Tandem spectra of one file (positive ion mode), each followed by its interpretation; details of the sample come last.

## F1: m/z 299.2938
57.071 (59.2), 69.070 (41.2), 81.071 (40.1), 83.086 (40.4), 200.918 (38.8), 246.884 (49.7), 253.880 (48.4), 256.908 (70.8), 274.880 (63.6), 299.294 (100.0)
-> Likely formula C19H38O2 ([M+H]+, ion C19H39O2+). Some main peaks are unassigned, so the spectrum may be mixed. RT = 129 s

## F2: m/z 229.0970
128.951 (2.3), 163.940 (5.5), 181.950 (1.5), 186.956 (2.3), 200.015 (1.4), 200.070 (1.7) [C12H10NO2+ (loss of CH3N)], 200.918 (1.4), 211.086 (25.7) [C13H11N2O+ (loss of H2O)], 212.090 (3.5), 229.097 (100.0) [precursor]
-> Tentative composition C13H13N2O2+. (p = 0.54). RT = 156 s

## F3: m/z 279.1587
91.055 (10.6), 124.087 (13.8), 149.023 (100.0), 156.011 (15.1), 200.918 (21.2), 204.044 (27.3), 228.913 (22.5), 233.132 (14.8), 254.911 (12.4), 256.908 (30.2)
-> The ion is C16H23O4+. RT = 153 s

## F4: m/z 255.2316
57.071 (76.6) [C4H9+ (loss of C12H22O2)], 69.070 (50.1) [C5H9+ (loss of C11H22O2)], 71.086 (37.8) [C5H11+ (loss of C11H20O2)], 83.086 (53.9) [C6H11+ (loss of C10H20O2)], 84.960 (48.2), 95.086 (43.0) [C7H11+ (loss of C9H20O2)], 109.101 (47.0) [C8H13+ (loss of C8H18O2)], 195.138 (93.3), 230.909 (48.5), 232.928 (100.0)
-> The ion is C16H31O2+. (p = 1.00). RT = 162 s

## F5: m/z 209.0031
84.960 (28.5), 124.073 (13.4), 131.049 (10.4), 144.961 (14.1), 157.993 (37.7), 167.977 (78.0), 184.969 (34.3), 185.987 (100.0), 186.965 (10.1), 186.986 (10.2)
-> Likely inorganic or metal-containing ion. (p = 0.80). RT = 141 s

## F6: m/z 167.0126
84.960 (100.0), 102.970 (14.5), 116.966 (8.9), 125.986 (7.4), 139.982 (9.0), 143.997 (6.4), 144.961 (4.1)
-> Likely inorganic or metal-containing ion. (p = 0.80). RT = 129 s

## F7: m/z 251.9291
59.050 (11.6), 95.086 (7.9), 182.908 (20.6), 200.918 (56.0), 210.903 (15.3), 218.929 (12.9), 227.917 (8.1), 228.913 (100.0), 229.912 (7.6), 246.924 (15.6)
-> Likely inorganic or metal-containing ion. (p = 0.80). RT = 152 s

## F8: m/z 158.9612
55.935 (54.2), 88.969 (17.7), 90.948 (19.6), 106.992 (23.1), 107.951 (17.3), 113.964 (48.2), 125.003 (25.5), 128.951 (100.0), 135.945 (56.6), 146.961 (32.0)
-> Likely inorganic or metal-containing ion. (p = 0.80). RT = 140 s

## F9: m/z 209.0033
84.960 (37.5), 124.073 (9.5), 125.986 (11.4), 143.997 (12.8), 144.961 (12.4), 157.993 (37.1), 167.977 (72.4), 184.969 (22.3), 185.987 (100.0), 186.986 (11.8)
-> Likely inorganic or metal-containing ion. (p = 0.80). RT = 169 s

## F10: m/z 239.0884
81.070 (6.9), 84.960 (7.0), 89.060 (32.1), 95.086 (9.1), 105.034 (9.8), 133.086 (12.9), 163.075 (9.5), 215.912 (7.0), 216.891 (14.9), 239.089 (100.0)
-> Fragments with one fitting formula: 133.086 C6H13O3+, 95.086 C7H11+, 89.060 C4H9O2+, 81.070 C6H9+. No formula scored well. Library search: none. RT = 145 s

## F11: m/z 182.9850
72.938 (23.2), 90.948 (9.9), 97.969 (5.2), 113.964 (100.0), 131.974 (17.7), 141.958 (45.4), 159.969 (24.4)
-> Likely inorganic or metal-containing ion. (p = 0.80). RT = 142 s

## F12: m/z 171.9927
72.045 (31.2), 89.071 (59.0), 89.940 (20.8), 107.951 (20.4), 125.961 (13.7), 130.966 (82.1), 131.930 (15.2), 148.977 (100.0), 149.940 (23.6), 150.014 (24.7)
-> Likely inorganic or metal-containing ion. (p = 0.80). RT = 170 s

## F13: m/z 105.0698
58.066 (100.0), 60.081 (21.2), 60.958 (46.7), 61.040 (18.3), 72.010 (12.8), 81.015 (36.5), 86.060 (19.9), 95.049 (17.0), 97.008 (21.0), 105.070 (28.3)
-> Tentative composition C8H9+. May be an in-source fragment. Some main peaks are unassigned, so the spectrum may be mixed. RT = 170 s

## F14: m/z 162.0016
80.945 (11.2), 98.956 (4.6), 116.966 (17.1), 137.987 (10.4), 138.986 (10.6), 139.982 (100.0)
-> Likely inorganic or metal-containing ion. (p = 0.80). RT = 161 s

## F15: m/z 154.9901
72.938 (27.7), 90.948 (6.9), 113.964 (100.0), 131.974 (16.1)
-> Likely inorganic or metal-containing ion. (p = 0.80). RT = 175 s

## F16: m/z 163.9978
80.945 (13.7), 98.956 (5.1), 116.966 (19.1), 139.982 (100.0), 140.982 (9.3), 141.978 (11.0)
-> Likely inorganic or metal-containing ion. (p = 0.80). RT = 169 s

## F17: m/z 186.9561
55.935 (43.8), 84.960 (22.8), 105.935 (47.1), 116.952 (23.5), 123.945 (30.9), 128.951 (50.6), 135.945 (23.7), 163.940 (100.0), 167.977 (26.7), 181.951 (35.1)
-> Likely inorganic or metal-containing ion. (p = 0.80). RT = 131 s

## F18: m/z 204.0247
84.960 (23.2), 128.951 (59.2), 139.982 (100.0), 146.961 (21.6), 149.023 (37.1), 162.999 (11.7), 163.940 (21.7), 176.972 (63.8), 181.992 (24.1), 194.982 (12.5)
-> No formula scored well. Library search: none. RT = 168 s

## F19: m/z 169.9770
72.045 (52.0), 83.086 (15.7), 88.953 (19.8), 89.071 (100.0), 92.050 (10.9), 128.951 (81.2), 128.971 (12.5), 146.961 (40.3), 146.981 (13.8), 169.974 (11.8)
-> Likely inorganic or metal-containing ion. A better scan would help confirm this. (p = 0.77). RT = 146 s

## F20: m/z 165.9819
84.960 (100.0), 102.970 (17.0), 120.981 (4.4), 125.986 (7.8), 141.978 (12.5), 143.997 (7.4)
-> Likely inorganic or metal-containing ion. (p = 0.80). RT = 142 s

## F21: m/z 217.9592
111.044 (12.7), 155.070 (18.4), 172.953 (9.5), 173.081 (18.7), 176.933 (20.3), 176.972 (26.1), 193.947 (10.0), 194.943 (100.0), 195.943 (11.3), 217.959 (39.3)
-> Likely inorganic or metal-containing ion. (p = 0.80). RT = 141 s

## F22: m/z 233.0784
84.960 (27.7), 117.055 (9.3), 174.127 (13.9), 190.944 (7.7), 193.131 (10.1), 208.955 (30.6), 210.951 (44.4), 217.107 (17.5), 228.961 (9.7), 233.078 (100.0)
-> Tentative composition C11H14NaO4+. The call may need more than this one scan. RT = 157 s

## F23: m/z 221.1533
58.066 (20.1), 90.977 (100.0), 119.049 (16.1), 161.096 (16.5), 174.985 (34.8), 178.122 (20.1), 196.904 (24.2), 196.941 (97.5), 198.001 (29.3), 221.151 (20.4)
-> Tentative composition C14H21O2+. Some main peaks are unassigned, so the spectrum may be mixed. RT = 158 s

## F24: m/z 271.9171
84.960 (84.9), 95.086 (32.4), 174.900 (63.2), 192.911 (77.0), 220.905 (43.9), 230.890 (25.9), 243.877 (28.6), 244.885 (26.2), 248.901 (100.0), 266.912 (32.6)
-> Likely inorganic or metal-containing ion. (p = 0.80). RT = 133 s

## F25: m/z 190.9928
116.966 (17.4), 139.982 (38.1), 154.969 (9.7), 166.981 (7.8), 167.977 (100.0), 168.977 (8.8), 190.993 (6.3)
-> Likely inorganic or metal-containing ion. (p = 0.80). RT = 176 s

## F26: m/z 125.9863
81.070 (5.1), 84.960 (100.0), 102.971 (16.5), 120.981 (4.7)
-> Reads as calcium adduct ion (CaC3H4NO2+). (p = 0.65). RT = 136 s

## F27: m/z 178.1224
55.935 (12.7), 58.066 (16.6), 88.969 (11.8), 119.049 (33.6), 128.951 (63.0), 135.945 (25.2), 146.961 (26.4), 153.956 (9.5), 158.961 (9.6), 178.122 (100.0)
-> The ion is C11H16NO+. A better scan would help confirm this. RT = 143 s

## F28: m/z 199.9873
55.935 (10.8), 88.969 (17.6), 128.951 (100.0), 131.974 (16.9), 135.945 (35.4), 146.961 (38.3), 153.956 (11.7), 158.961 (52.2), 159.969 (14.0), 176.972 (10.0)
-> Likely inorganic or metal-containing ion. (p = 0.80). RT = 139 s

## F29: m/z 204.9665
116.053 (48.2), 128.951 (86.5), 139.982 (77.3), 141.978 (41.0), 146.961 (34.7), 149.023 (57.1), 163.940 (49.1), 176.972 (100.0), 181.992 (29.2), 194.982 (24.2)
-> Likely inorganic or metal-containing ion. (p = 0.80). RT = 146 s

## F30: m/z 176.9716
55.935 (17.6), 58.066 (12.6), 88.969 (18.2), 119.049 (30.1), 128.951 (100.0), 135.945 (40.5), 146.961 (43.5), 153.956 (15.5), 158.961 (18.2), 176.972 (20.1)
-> Likely inorganic or metal-containing ion. (p = 0.80). RT = 130 s

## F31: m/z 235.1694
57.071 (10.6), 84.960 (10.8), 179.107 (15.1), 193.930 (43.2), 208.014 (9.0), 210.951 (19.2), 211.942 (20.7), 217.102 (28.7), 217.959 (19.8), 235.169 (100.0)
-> Tentative composition C15H23O2+. RT = 152 s

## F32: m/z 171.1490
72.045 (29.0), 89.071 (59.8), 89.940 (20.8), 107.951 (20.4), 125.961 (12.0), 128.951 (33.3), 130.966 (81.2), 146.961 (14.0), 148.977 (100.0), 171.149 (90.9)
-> Tentative composition C9H19N2O+. RT = 138 s

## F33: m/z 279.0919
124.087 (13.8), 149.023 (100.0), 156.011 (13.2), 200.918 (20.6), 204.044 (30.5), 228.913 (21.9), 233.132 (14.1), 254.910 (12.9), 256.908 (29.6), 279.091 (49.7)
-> Fragments with one fitting formula: 124.087 C6H10N3+. No formula scored well. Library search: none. RT = 163 s

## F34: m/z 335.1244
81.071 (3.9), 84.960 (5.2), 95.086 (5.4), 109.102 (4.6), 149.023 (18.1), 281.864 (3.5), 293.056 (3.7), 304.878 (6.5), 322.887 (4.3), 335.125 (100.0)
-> Fragments with one fitting formula: 109.102 C8H13+, 95.086 C7H11+, 81.071 C6H9+. No formula scored well. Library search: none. RT = 136 s

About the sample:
Instrument: Q Exactive
Preparation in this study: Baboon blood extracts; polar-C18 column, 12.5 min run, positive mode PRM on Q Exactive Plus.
Run type: standard
Method: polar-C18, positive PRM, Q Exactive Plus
Title: Massive UTEP BB Pos PRM 04192019
